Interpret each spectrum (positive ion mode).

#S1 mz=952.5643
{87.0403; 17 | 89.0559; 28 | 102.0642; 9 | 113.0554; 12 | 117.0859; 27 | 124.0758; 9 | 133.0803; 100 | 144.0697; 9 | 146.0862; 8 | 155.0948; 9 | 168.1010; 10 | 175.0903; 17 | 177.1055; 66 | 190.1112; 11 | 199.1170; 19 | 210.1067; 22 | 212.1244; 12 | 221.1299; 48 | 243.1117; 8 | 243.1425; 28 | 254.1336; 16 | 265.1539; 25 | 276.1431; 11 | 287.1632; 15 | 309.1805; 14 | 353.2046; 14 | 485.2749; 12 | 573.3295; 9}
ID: Ion formula probably C52H83KNO12+. This ion alone may not settle the call. Some main peaks are unassigned, so the spectrum may be mixed. tR 296 s.

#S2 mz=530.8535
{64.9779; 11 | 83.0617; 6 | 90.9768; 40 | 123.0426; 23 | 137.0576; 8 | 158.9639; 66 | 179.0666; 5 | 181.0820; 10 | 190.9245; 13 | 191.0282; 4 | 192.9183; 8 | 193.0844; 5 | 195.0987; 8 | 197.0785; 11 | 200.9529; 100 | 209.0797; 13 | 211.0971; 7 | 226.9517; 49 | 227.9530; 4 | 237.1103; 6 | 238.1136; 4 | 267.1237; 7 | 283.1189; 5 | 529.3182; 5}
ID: Likely inorganic or metal-containing ion. A better scan would help confirm this. tR 745 s.

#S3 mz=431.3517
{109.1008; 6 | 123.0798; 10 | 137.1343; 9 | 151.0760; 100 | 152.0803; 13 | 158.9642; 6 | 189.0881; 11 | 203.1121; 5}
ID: C28H47O3+; most likely C28H46O3 as [M+H]+. No structure assigned. tR 469 s.
Peak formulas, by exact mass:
- 151.0760: C9H11O2+
- 123.0798: C8H11O+
- 109.1008: C8H13+
Candidates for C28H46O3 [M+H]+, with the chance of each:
- 8% Cc1c(O)cc2c(c1C)OC(C)(C(=O)CCC(C)CCCC(C)CCCC(C)C)CC2 (in silico)
- 4% Cc1c(O)cc2c(c1C)OC(C)(CCCC(C)CCCC(C)CCCC(C)C)CC2=O
- 88% none of these

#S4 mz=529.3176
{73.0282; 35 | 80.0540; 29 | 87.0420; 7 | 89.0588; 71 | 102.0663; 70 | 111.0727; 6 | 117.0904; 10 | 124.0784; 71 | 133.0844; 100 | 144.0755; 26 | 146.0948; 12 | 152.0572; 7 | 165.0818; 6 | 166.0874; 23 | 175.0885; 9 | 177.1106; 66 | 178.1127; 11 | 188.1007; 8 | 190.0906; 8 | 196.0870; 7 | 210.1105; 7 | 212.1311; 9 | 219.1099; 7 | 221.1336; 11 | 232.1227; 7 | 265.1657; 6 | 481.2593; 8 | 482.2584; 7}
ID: Ion formula probably C24H49O12+. tR 300 s.
Peak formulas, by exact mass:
- 481.2593: C22H41O11+ (loss of C2H8O)
- 265.1657: C12H25O6+
- 221.1336: C17H17+
- 133.0844: C6H13O3+
- 117.0904: C6H13O2+
- 89.0588: C4H9O2+
- 73.0282: C3H5O2+
Candidates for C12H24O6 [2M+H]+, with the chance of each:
- 30% 18-Crown-6, C1COCCOCCOCCOCCOCCO1
- 70% none of these

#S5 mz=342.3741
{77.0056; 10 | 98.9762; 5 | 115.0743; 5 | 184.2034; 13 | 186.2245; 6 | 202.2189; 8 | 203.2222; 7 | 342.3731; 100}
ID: Ion formula C22H48NO+; adduct and structure open. A better scan would help confirm this. tR 368 s.

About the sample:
Organism or sample type: Homo sapiens
Acquired on: maXis
Preparation in this study: Stool extracted overnight at 4 C in 70% methanol with sulfamethoxazole standard, diluted 1:4; Kinetex C18 UPLC, Bruker maxis qTOF, positive mode, data-dependent MS2.
Study design: Stool and serum metabolomes of patients with inflammatory bowel disease (Crohn's disease, ulcerative colitis) and healthy controls were profiled by untargeted LC-MS/MS. The design compares disease groups and sample types to find molecular signatures of Crohn's disease location and severity.
Material: feces
Clinical group: Crohn's disease
Data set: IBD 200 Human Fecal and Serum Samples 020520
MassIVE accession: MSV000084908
